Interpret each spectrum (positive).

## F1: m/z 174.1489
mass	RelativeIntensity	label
158.003	3
157.142	9
156.138	100	C9H18NO+ loss of H2O
151.937	4
139.112	3
133.927	4
128.143	5	C8H18N+ loss of CH2O2
125.003	13
114.091	14	C6H12NO+ loss of C3H8O
111.117	11	C8H15+ loss of CH5NO2
106.992	6
100.112	10	C6H14N+ loss of C3H6O2
97.101	4
86.097	27	C5H12N+ loss of C4H8O2
71.086	5	C5H11+ loss of C4H9NO2
69.071	6	C5H9+ loss of C4H11NO2
58.066	9	C3H8N+ loss of C6H12O2
57.071	6	C4H9+ loss of C5H11NO2
Ion C9H20NO2+, likely [M+H]+ of C9H19NO2; structure open. tR 2.4 min.

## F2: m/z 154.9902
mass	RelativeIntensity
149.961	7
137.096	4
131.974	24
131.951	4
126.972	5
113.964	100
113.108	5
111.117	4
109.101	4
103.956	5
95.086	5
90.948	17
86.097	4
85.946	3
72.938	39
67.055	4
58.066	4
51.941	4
Likely inorganic or metal-containing ion. tR 2.4 min.

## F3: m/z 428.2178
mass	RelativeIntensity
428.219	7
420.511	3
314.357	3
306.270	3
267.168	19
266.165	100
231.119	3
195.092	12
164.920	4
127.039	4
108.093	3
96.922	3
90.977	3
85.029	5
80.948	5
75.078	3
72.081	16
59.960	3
Tentative formulas, best first: C23H30N3O5+ 0.19. Mass differences fit C6H10O5 to 266.165. Fragments with one fitting formula: 72.081 C4H10N+. tR 2.4 min.

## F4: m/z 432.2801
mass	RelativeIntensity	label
415.253	4	C18H39O10+ loss of NH3
177.112	12	C8H17O4+
134.089	4
133.086	57	C6H13O3+
131.070	3
90.977	5
90.064	4
89.060	100	C4H9O2+
87.045	6	C4H7O2+
Likely Nonaethylene glycol, OCCOCCOCCOCCOCCOCCOCCOCCOCCO (C18H38O10, [M+NH4]+). Likely class: Organooxygen compounds. tR 2.5 min.
Candidates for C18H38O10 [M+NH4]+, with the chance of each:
- 86% Nonaethylene glycol, OCCOCCOCCOCCOCCOCCOCCOCCOCCO
- 14% something else

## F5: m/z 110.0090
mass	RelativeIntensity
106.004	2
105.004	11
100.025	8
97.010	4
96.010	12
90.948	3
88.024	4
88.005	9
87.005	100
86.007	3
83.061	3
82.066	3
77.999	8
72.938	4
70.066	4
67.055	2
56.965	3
Probably not a sample metabolite as such: magnesium adduct ion, MgC3H4NO2+. tR 2.5 min.

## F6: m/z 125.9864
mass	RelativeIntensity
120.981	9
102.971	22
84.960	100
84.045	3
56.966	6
Probably not a sample metabolite as such: calcium adduct ion, CaC3H4NO2+. tR 2.5 min.

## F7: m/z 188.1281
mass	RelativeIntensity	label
171.138	7
171.121	13
170.117	100	C9H16NO2+ loss of H2O
153.091	23	C9H13O2+ loss of H2O + NH3
152.107	15	C9H14NO+ loss of 2 H2O
142.123	23	C8H16NO+ loss of CH2O2
142.086	7	C7H12NO2+ loss of C2H6O
135.080	27	C9H11O+ loss of 2 H2O + NH3
126.100	5
125.096	39	C8H13O+ loss of CH5NO2
124.112	11	C8H14N+ loss of CH2O2 + H2O
111.081	5	C7H11O+ loss of C2H7NO2
107.086	32	C8H11+ loss of CH7NO3
97.102	28	C7H13+ loss of C2H5NO3
93.070	9	C7H9+ loss of C2H9NO3
83.086	14	C6H11+ loss of C3H7NO3
79.055	7	C6H7+ loss of C3H11NO3
71.050	7	C4H7O+ loss of C5H11NO2
Tentatively 9-amino-9-oxononanoic acid, NC(=O)CCCCCCCC(=O)O (C9H17NO3, [M+H]+). Likely class: Fatty Acyls. tR 2.5 min.
Candidates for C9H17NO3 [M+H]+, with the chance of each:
- 51% 9-amino-9-oxononanoic acid, NC(=O)CCCCCCCC(=O)O
- 7% 8-amino-7-oxononanoic acid, CC(N)C(=O)CCCCCC(=O)O
- 5% 8-amino-2-methyl-8-oxooctanoic acid, CC(CCCCCC(N)=O)C(=O)O
- 37% something else

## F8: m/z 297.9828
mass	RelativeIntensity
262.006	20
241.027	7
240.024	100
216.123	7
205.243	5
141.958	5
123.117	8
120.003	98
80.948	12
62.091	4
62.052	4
Mass differences fit HCl to 262.006. tR 2.5 min.

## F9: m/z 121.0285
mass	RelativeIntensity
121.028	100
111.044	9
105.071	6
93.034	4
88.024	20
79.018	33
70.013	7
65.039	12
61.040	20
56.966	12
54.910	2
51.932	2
Best ion formula, uncertain: C7H5O2+. tR 2.5 min.

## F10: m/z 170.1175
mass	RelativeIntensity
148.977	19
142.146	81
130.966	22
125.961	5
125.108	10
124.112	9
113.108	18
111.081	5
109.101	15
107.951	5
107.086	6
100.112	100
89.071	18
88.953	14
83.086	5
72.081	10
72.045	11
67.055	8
Best ion formula, uncertain: C9H16NO2+. Some main peaks are unassigned, so the spectrum may be mixed. tR 2.5 min.

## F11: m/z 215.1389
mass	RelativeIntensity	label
192.977	3
180.139	4
172.133	28	C9H18NO2+ loss of HNCO
155.126	9
155.070	3
154.123	72	C9H16NO+ loss of CH3NO2
140.052	3
137.096	14	C9H13O+ loss of CH6N2O2
109.101	15	C8H13+ loss of C2H6N2O3
107.145	3
90.977	25
80.948	100
72.082	3
69.071	3
67.055	4
56.050	10	C3H6N+ loss of C7H13NO3
56.049	3
The ion is C10H19N2O3+. tR 2.5 min.

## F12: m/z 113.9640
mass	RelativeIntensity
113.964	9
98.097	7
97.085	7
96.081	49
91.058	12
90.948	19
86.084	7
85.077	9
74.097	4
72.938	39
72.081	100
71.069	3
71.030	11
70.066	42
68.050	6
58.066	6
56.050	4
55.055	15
Unknown. tR 2.5 min.

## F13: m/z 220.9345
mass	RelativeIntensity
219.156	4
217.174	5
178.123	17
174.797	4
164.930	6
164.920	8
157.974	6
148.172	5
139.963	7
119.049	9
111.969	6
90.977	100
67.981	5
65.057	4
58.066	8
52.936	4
Likely inorganic or metal-containing ion. tR 2.6 min.

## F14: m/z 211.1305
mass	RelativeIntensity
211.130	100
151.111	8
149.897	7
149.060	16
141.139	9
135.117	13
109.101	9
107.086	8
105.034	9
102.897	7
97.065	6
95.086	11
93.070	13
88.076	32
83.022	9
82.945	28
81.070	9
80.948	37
The ion is C10H20NaO3+. Another ion of the same compound would help confirm this. tR 2.6 min.

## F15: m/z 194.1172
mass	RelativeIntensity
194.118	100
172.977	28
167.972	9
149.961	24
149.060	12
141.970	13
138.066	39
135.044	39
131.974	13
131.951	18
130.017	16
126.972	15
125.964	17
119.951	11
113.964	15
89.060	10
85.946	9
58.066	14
The ion is C11H16NO2+. This scan alone may not settle the call. tR 2.6 min.

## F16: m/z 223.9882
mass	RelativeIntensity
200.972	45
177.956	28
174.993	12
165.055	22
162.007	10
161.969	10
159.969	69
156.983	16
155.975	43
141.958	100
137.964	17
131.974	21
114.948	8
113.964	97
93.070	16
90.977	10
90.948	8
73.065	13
Likely inorganic or metal-containing ion. tR 2.7 min.

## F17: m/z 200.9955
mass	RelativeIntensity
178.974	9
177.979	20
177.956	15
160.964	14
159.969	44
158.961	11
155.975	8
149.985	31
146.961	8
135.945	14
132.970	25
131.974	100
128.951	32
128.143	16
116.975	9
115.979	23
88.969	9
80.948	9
Likely inorganic or metal-containing ion. tR 2.7 min.

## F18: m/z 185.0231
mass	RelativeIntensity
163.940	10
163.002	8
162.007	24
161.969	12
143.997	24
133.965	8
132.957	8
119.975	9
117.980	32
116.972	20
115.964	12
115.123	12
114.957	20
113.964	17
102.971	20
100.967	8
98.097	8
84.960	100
Likely inorganic or metal-containing ion. tR 2.7 min.

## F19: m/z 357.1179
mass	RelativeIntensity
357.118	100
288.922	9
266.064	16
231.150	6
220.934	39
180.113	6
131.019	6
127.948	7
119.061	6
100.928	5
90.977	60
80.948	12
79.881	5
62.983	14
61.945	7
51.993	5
Best ion formula, uncertain: C16H21O9+. This spectrum alone may not be enough to confirm it. Some main peaks are unassigned, so the spectrum may be mixed. tR 2.7 min.

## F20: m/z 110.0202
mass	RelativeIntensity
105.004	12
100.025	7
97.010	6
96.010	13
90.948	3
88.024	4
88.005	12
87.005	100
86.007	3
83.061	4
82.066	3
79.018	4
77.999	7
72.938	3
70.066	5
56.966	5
Probably not a sample metabolite as such: magnesium adduct ion, MgC2H4N3O+. tR 2.8 min.

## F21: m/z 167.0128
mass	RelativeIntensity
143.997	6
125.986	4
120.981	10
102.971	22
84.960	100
Likely inorganic or metal-containing ion. tR 2.8 min.

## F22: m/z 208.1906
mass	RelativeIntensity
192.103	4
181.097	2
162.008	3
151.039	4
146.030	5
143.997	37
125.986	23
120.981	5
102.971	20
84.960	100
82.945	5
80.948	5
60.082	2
Best ion formula, uncertain: C10H26NO3+. Another ion of the same compound would help confirm this. Some main peaks are unassigned, so the spectrum may be mixed. tR 2.8 min.

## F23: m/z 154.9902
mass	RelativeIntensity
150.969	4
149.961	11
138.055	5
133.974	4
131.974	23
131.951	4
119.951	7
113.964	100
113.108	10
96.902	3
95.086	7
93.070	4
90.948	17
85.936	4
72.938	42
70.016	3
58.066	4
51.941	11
Likely inorganic or metal-containing ion. tR 2.8 min.

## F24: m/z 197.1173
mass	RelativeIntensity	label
197.117	100	C11H17O3+ precursor
180.110	14
179.107	93	C11H15O2+ loss of H2O
161.096	29	C11H13O+ loss of 2 H2O
158.003	38
153.138	18
137.096	10	C9H13O+ loss of C2H4O2
135.117	65	C10H15+ loss of CH2O3
133.101	34	C10H13+ loss of CH2O2 + H2O
125.003	21
107.086	35	C8H11+ loss of C3H6O3
106.992	31
100.076	9
93.070	13	C7H9+ loss of C4H8O3
90.977	14
80.949	10
74.097	21
62.982	26
Likely Loliolide, CC1(C)CC(O)CC2(C)OC(=O)C=C12 (C11H16O3, [M+H]+). tR 2.8 min.
Candidates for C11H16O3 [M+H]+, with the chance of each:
- 71% Loliolide, CC1(C)CC(O)CC2(C)OC(=O)C=C12
- 4% 8-hydroxy-5,5-dimethyl-4-oxatricyclo[5.2.1.02,6]decan-3-one, CC1(C)OC(=O)C2C3CC(O)C(C3)C21
- 25% something else

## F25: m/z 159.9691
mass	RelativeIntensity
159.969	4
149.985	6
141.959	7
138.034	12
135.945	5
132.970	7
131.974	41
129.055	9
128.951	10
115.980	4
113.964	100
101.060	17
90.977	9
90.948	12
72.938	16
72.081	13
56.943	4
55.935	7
Likely inorganic or metal-containing ion. tR 2.8 min.

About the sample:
Organism or sample type: Homo sapiens
Instrument: Q Exactive
Material: blood plasma
Data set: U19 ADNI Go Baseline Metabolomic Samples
